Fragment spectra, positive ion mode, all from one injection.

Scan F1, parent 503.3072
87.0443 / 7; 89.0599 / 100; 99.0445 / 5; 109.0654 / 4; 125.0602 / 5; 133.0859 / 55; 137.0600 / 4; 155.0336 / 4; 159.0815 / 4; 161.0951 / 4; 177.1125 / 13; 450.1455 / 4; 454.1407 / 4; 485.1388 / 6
[M+H]+ of C22H46O12, probably undecaethylene glycol, OCCOCCOCCOCCOCCOCCOCCOCCOCCOCCOCCO. A better scan would help confirm this. RT 4.3 min.
Structure candidates for C22H46O12 [M+H]+, most likely first: undecaethylene glycol, OCCOCCOCCOCCOCCOCCOCCOCCOCCOCCOCCO, p=90% | none of these, p=10%
Peak formulas, by exact mass: m/z 87.0443 C4H7O2+ | m/z 89.0599 C4H9O2+ | m/z 99.0445 C5H7O2+ | m/z 125.0602 C7H9O2+ | m/z 133.0859 C6H13O3+ | m/z 177.1125 C8H17O4+

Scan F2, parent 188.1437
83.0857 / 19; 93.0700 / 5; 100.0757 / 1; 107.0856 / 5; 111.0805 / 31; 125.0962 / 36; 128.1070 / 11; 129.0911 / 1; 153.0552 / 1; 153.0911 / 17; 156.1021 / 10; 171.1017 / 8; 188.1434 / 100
Small ions: 107.0856 C8H11+, 93.0700 C7H9+, 83.0857 C6H11+. No formula scored well. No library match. RT 4.3 min.

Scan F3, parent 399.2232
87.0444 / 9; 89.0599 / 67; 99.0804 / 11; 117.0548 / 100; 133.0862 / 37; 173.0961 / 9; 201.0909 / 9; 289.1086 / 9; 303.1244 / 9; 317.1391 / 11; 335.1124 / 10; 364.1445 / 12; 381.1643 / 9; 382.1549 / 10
Ion formula probably C17H35O10+. This ion alone may not settle the call. RT 4.4 min.
Peak formulas, by exact mass: m/z 87.0444 C4H7O2+ | m/z 89.0599 C4H9O2+ | m/z 99.0804 C6H11O+ | m/z 117.0548 C5H9O3+ | m/z 133.0862 C6H13O3+ | m/z 173.0961 C12H13O+ | m/z 201.0909 C13H13O2+ loss of C4H22O8

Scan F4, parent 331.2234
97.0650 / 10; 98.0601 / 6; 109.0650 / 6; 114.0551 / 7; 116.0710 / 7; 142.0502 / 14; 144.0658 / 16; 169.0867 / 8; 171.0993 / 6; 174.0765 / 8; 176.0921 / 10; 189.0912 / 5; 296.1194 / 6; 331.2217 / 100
Small ions: 174.0765 C7H12NO4+, 144.0658 C6H10NO3+, 142.0502 C6H8NO3+, 116.0710 C5H10NO2+, 114.0551 C5H8NO2+, 109.0650 C7H9O+, 98.0601 C5H8NO+, 97.0650 C6H9O+. No formula scored well. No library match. RT 4.4 min.

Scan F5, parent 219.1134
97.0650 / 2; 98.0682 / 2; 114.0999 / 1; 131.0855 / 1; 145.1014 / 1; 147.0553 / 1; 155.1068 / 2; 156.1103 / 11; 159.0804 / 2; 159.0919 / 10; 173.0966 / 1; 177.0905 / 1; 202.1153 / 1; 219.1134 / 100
Ion formula probably C12H15N2O2+. RT 4.4 min.

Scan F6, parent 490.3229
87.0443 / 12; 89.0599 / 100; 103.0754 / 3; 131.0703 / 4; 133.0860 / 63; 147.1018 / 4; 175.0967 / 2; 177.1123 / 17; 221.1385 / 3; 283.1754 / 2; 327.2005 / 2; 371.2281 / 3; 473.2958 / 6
[M+NH4]+ of C21H44O11, probably COCCOCCOCCOCCOCCOCCOCCOCCOCCOCCO. RT 4.4 min.
Structure candidates for C21H44O11 [M+NH4]+, most likely first: COCCOCCOCCOCCOCCOCCOCCOCCOCCOCCO, p=73% | none of these, p=27%
Peak formulas, by exact mass: m/z 87.0443 C4H7O2+ | m/z 89.0599 C4H9O2+ | m/z 133.0860 C6H13O3+ | m/z 147.1018 C7H15O3+ | m/z 177.1123 C8H17O4+ | m/z 473.2958 C21H45O11+ loss of NH3

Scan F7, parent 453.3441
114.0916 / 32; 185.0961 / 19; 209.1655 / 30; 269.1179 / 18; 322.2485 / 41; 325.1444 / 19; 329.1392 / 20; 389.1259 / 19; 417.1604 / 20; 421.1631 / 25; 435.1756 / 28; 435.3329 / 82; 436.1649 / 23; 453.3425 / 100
Ion formula C24H45N4O4+; adduct and structure open. Class: Lactams. A better scan would help confirm this. RT 4.5 min.
Peak formulas, by exact mass: m/z 114.0916 C6H12NO+ | m/z 185.0961 C13H13O+ | m/z 209.1655 C12H21N2O+ | m/z 322.2485 C18H32N3O2+ loss of C6H13NO2 | m/z 435.3329 C24H43N4O3+ loss of H2O | m/z 453.3425 C24H45N4O4+ (precursor)

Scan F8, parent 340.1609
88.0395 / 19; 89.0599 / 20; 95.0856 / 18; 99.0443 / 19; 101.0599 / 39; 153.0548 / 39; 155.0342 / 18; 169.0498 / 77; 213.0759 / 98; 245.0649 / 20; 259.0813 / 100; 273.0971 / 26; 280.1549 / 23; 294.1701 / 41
Likely formula C13H22O9 ([M+NH4]+, ion C13H26NO9+). RT 4.5 min.
Peak formulas, by exact mass: m/z 89.0599 C4H9O2+ | m/z 95.0856 C7H11+ | m/z 99.0443 C5H7O2+ | m/z 101.0599 C5H9O2+ | m/z 153.0548 C8H9O3+ loss of C5H17NO6 | m/z 155.0342 C7H7O4+ loss of C6H19NO5 | m/z 169.0498 C8H9O4+ loss of C5H17NO5 | m/z 213.0759 C10H13O5+ loss of C3H13NO4 | m/z 245.0649 C10H13O7+ loss of C3H13NO2 | m/z 259.0813 C11H15O7+ loss of C2H11NO2 | m/z 273.0971 C12H17O7+ loss of CH9NO2

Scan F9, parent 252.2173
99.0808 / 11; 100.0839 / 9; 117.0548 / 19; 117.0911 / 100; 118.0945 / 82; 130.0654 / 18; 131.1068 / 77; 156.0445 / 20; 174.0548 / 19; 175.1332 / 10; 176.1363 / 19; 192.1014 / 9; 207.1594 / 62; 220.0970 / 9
Ion formula probably C12H30NO4+. RT 4.5 min.
Peak formulas, by exact mass: m/z 99.0808 C6H11O+ loss of C6H19NO3 | m/z 117.0548 C5H9O3+ loss of C7H21NO | m/z 117.0911 C6H13O2+ loss of C6H17NO2 | m/z 131.1068 C7H15O2+ loss of C5H15NO2 | m/z 175.1332 C9H19O3+ loss of C3H11NO | m/z 207.1594 C10H23O4+ loss of C2H7N

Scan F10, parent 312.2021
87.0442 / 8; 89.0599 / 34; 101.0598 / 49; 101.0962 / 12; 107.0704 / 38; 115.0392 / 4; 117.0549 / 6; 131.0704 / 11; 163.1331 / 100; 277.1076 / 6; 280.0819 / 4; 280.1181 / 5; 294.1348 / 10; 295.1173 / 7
Likely formula C13H26O7 ([M+NH4]+, ion C13H30NO7+). A better scan would help confirm this. RT 4.6 min.
Peak formulas, by exact mass: m/z 87.0442 C4H7O2+ | m/z 89.0599 C4H9O2+ | m/z 101.0598 C5H9O2+ | m/z 101.0962 C6H13O+ | m/z 107.0704 C4H11O3+ | m/z 115.0392 C5H7O3+ loss of C8H23NO4 | m/z 117.0549 C5H9O3+ loss of C8H21NO4 | m/z 131.0704 C6H11O3+ loss of C7H19NO4 | m/z 163.1331 C8H19O3+ loss of C5H11NO4

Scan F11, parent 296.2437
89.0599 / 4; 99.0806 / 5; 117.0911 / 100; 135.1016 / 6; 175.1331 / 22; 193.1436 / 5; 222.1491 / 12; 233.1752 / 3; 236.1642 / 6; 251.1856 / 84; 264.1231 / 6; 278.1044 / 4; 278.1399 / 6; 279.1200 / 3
Tentatively CCOCC(C)OCC(C)OCC(C)OCC(C)O (C14H30O5, [M+NH4]+). RT 4.6 min.
Structure candidates for C14H30O5 [M+NH4]+, most likely first: CCOCC(C)OCC(C)OCC(C)OCC(C)O, p=60% | 2-[2-[2-(2-ethoxypropoxy)propoxy]propoxy]propan-1-ol, CCOC(C)COC(C)COC(C)COC(C)CO, p=6% | none of these, p=34%
Peak formulas, by exact mass: m/z 89.0599 C4H9O2+ | m/z 99.0806 C6H11O+ loss of C8H23NO4 | m/z 117.0911 C6H13O2+ loss of C8H21NO3 | m/z 135.1016 C6H15O3+ loss of C8H19NO2 | m/z 193.1436 C9H21O4+ loss of C5H13NO | m/z 251.1856 C12H27O5+ loss of C2H7N

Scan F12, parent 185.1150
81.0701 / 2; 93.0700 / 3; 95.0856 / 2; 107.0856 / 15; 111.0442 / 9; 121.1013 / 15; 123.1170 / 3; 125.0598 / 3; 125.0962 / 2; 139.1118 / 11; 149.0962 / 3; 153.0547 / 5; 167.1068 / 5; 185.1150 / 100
Ion formula C8H18NaO3+; adduct and structure open. This ion alone may not settle the call. RT 4.6 min.

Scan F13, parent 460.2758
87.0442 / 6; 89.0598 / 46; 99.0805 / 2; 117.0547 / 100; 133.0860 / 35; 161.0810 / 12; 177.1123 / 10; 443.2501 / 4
[M+NH4]+ of C19H38O11, probably COC(=O)COCCOCCOCCOCCOCCOCCOCCOCCO. RT 4.6 min.
Structure candidates for C19H38O11 [M+NH4]+, most likely first: COC(=O)COCCOCCOCCOCCOCCOCCOCCOCCO, p=74% | O=C(O)CCOCCOCCOCCOCCOCCOCCOCCOCCO, p=5% | none of these, p=21%
Peak formulas, by exact mass: m/z 87.0442 C4H7O2+ | m/z 89.0598 C4H9O2+ | m/z 117.0547 C5H9O3+ | m/z 133.0860 C6H13O3+ | m/z 161.0810 C7H13O4+ | m/z 177.1123 C8H17O4+ | m/z 443.2501 C19H39O11+ loss of NH3

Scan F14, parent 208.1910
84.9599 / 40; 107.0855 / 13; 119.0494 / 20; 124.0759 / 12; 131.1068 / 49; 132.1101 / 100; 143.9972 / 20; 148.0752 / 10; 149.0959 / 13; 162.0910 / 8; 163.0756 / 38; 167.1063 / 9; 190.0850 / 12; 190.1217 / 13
Ion formula probably C10H26NO3+. The call may need more than this one scan. RT 4.6 min.

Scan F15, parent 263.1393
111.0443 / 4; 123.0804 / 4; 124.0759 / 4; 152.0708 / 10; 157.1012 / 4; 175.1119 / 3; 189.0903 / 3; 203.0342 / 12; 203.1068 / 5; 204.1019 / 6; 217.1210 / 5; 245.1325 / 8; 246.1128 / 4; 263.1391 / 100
Ion formula probably C14H19N2O3+. The call may need more than this one scan. RT 4.6 min.
Peak formulas, by exact mass: m/z 111.0443 C6H7O2+ loss of C8H12N2O | m/z 123.0804 C8H11O+ loss of C6H8N2O2 | m/z 124.0759 C7H10NO+ loss of C7H9NO2 | m/z 152.0708 C8H10NO2+ loss of C6H9NO | m/z 157.1012 C12H13+ loss of C2H6N2O3 | m/z 175.1119 C12H15O+ loss of C2H4N2O2 | m/z 189.0903 C12H13O2+ loss of C2H6N2O | m/z 203.1068 C13H15O2+ loss of CH4N2O | m/z 204.1019 C12H14NO2+ loss of C2H5NO | m/z 246.1128 C14H16NO3+ loss of NH3 | m/z 263.1391 C14H19N2O3+ (precursor)

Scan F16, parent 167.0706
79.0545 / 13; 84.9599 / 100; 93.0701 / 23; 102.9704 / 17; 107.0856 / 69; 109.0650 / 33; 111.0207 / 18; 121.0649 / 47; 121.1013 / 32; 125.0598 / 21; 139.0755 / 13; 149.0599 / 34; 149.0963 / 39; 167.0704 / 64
Ion formula C9H11O3+; adduct and structure open. RT 4.7 min.
Peak formulas, by exact mass: m/z 79.0545 C6H7+ loss of C3H4O3 | m/z 93.0701 C7H9+ loss of C2H2O3 | m/z 109.0650 C7H9O+ loss of C2H2O2 | m/z 121.0649 C8H9O+ loss of CH2O2 | m/z 125.0598 C7H9O2+ loss of C2H2O | m/z 139.0755 C8H11O2+ loss of CO | m/z 149.0599 C9H9O2+ loss of H2O | m/z 167.0704 C9H11O3+ (precursor)

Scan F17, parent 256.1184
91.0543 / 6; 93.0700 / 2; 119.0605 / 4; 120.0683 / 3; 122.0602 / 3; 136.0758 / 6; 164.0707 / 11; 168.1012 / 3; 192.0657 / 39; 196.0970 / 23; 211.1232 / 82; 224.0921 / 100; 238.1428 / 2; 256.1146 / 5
Likely formula C12H17NO5 ([M+H]+, ion C12H18NO5+). RT 4.7 min.
Peak formulas, by exact mass: m/z 91.0543 C7H7+ loss of C5H11NO5 | m/z 136.0758 C8H10NO+ loss of C4H8O4 | m/z 164.0707 C9H10NO2+ loss of C3H8O3 | m/z 192.0657 C10H10NO3+ loss of C2H8O2 | m/z 196.0970 C10H14NO3+ loss of C2H4O2 | m/z 224.0921 C11H14NO4+ loss of CH4O

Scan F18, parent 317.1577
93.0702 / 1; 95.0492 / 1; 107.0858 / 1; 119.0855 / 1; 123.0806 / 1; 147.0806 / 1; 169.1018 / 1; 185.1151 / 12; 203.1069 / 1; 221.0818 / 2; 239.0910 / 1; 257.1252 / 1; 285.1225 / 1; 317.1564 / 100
Likely formula C13H26O7 ([M+Na]+, ion C13H26NaO7+). This ion alone may not settle the call. RT 4.8 min.
Peak formulas, by exact mass: m/z 93.0702 C7H9+ | m/z 95.0492 C6H7O+ | m/z 107.0858 C8H11+ | m/z 119.0855 C9H11+ loss of C4H15NaO7 | m/z 123.0806 C8H11O+ loss of C5H15NaO6 | m/z 147.0806 C10H11O+ loss of C3H15NaO6 | m/z 169.1018 C13H13+ loss of H13NaO7 | m/z 185.1151 C8H18NaO3+ loss of C5H8O4 | m/z 317.1564 C13H26NaO7+ (precursor)

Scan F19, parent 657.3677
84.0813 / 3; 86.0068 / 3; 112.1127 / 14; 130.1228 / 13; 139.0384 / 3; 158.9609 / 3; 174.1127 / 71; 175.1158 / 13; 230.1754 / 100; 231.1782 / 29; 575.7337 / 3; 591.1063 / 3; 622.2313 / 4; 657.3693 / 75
Ion formula probably C28H58NaO15+. This ion alone may not settle the call. Much of the strong signal is not assigned to this ion. RT 4.8 min.

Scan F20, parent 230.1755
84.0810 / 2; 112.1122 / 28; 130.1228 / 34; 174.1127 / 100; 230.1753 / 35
[M+H]+ of C12H23NO3, probably Icaridin, CCC(C)OC(=O)N1CCCCC1CCO. RT 4.8 min.
Structure candidates for C12H23NO3 [M+H]+, most likely first: Icaridin, CCC(C)OC(=O)N1CCCCC1CCO, p=81% | none of these, p=19%
Peak formulas, by exact mass: m/z 112.1122 C7H14N+ loss of C5H10O3 | m/z 130.1228 C7H16NO+ loss of C5H8O2 | m/z 174.1127 C8H16NO3+ loss of C4H8 | m/z 230.1753 C12H24NO3+ (precursor)

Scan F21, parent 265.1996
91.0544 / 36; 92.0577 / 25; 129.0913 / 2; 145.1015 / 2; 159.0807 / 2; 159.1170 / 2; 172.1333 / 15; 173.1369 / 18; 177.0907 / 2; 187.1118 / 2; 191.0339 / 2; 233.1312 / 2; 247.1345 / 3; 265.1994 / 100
Likely formula C16H26NO2 ([M]+, ion C16H26NO2+). The selected precursor is its M+1 isotope peak. RT 4.8 min.

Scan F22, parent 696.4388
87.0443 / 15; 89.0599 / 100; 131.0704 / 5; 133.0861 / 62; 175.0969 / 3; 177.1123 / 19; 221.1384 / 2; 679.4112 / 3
[M+NH4]+ of C30H62O16, probably HO-PEG15-OH, OCCOCCOCCOCCOCCOCCOCCOCCOCCOCCOCCOCCOCCOCCOCCO. Class: Organooxygen compounds. RT 4.9 min.
Structure candidates for C30H62O16 [M+NH4]+, most likely first: HO-PEG15-OH, OCCOCCOCCOCCOCCOCCOCCOCCOCCOCCOCCOCCOCCOCCOCCO, p=89% | none of these, p=11%
Peak formulas, by exact mass: m/z 87.0443 C4H7O2+ | m/z 89.0599 C4H9O2+ | m/z 131.0704 C6H11O3+ | m/z 133.0861 C6H13O3+ | m/z 177.1123 C8H17O4+

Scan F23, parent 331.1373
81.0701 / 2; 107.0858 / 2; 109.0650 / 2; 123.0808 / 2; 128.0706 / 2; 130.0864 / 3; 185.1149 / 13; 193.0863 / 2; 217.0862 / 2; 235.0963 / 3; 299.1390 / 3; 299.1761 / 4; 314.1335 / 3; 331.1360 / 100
Likely formula C13H24O8 ([M+Na]+, ion C13H24NaO8+). This ion alone may not settle the call. RT 5.0 min.
Peak formulas, by exact mass: m/z 81.0701 C6H9+ | m/z 107.0858 C8H11+ | m/z 109.0650 C7H9O+ | m/z 123.0808 C8H11O+ | m/z 185.1149 C8H18NaO3+ loss of C5H6O5 | m/z 193.0863 C11H13O3+ loss of C2H11NaO5 | m/z 235.0963 C13H15O4+ loss of H9NaO4 | m/z 331.1360 C13H24NaO8+ (precursor)

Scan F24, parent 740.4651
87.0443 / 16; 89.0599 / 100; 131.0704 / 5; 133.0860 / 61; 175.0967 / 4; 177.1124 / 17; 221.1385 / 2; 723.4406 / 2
[M+NH4]+ of C32H66O17, probably HO-PEG16-OH, OCCOCCOCCOCCOCCOCCOCCOCCOCCOCCOCCOCCOCCOCCOCCOCCO. Class: Organooxygen compounds. RT 5.0 min.
Structure candidates for C32H66O17 [M+NH4]+, most likely first: HO-PEG16-OH, OCCOCCOCCOCCOCCOCCOCCOCCOCCOCCOCCOCCOCCOCCOCCOCCO, p=84% | none of these, p=16%
Peak formulas, by exact mass: m/z 87.0443 C4H7O2+ | m/z 89.0599 C4H9O2+ | m/z 131.0704 C6H11O3+ | m/z 133.0860 C6H13O3+ | m/z 177.1124 C8H17O4+

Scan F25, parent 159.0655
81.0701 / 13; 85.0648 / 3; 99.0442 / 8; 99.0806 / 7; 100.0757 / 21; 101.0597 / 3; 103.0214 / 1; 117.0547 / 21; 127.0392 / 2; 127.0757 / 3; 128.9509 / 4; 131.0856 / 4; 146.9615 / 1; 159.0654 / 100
Likely formula C7H10O4 ([M+H]+, ion C7H11O4+). RT 5.0 min.
Peak formulas, by exact mass: m/z 81.0701 C6H9+ loss of CH2O4 | m/z 85.0648 C5H9O+ loss of C2H2O3 | m/z 99.0442 C5H7O2+ loss of C2H4O2 | m/z 101.0597 C5H9O2+ loss of C2H2O2 | m/z 117.0547 C5H9O3+ loss of C2H2O | m/z 127.0392 C6H7O3+ loss of CH4O | m/z 159.0654 C7H11O4+ (precursor)

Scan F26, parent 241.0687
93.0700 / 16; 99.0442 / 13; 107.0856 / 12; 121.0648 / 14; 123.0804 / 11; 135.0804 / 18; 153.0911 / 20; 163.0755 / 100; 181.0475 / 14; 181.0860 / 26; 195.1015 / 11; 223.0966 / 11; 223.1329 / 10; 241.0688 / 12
Likely formula C9H14O6 ([M+Na]+, ion C9H14NaO6+). Much of the strong signal is not assigned to this ion. RT 5.1 min.

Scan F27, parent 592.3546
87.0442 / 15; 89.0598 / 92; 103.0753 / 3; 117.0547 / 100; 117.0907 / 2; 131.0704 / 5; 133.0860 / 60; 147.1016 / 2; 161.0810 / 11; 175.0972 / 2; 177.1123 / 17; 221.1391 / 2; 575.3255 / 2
[M+NH4]+ of C25H50O14, probably COC(=O)COCCOCCOCCOCCOCCOCCOCCOCCOCCOCCOCCO. RT 5.1 min.
Structure candidates for C25H50O14 [M+NH4]+, most likely first: COC(=O)COCCOCCOCCOCCOCCOCCOCCOCCOCCOCCOCCO, p=74% | none of these, p=26%
Peak formulas, by exact mass: m/z 87.0442 C4H7O2+ | m/z 89.0598 C4H9O2+ | m/z 117.0547 C5H9O3+ | m/z 131.0704 C6H11O3+ | m/z 133.0860 C6H13O3+ | m/z 161.0810 C7H13O4+ | m/z 177.1123 C8H17O4+

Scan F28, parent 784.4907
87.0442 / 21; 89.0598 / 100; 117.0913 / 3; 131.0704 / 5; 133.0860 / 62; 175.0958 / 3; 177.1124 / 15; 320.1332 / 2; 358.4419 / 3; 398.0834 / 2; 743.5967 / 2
[M+NH4]+ of C34H70O18, probably HO-PEG17-OH, OCCOCCOCCOCCOCCOCCOCCOCCOCCOCCOCCOCCOCCOCCOCCOCCOCCO. RT 5.1 min.
Structure candidates for C34H70O18 [M+NH4]+, most likely first: HO-PEG17-OH, OCCOCCOCCOCCOCCOCCOCCOCCOCCOCCOCCOCCOCCOCCOCCOCCOCCO, p=87% | none of these, p=13%
Peak formulas, by exact mass: m/z 87.0442 C4H7O2+ | m/z 89.0598 C4H9O2+ | m/z 131.0704 C6H11O3+ | m/z 133.0860 C6H13O3+ | m/z 177.1124 C8H17O4+

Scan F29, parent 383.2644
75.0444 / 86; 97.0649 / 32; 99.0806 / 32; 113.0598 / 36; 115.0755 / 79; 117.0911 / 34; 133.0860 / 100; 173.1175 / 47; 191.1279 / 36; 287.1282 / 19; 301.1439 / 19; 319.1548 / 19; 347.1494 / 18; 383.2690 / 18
Likely formula C18H38O8 ([M+H]+, ion C18H39O8+). RT 5.1 min.
Peak formulas, by exact mass: m/z 75.0444 C3H7O2+ | m/z 97.0649 C6H9O+ | m/z 99.0806 C6H11O+ | m/z 113.0598 C6H9O2+ | m/z 115.0755 C6H11O2+ | m/z 117.0911 C6H13O2+ | m/z 133.0860 C6H13O3+ | m/z 173.1175 C9H17O3+ | m/z 191.1279 C9H19O4+ loss of C9H20O4

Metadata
Source given for the study: environmental samples
Mass spectrometer: Q Exactive
Preparation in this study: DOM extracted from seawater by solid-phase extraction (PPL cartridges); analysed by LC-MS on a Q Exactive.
This injection: extract: solid-phase extraction (PPL); setting: coral reef; method: Q Exactive LC-MS; material: coral reef seawater dissolved organic matter
Dataset: DOM - Curacao Coral Reef
Tags: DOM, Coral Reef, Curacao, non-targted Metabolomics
